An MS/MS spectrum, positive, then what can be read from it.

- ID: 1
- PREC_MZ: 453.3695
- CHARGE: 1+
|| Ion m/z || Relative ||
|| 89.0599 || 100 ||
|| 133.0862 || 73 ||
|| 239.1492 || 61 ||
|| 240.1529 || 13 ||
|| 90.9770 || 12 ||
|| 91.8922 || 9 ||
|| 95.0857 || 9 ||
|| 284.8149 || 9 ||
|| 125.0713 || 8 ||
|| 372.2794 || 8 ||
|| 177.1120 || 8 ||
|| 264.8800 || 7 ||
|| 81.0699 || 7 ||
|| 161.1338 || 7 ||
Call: Ion formula probably C29H50NaO2+. This ion alone may not settle the call. Some main peaks are unassigned, so the spectrum may be mixed. Retention time: 6.9 min.

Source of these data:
Source: Mus musculus
Mass spectrometer: Q Exactive
Study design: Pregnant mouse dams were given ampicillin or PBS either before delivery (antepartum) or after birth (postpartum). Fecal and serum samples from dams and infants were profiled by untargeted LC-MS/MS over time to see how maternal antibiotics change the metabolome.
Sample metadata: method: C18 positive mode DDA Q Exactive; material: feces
Project: Maternal Infant Mouse Antibiotics
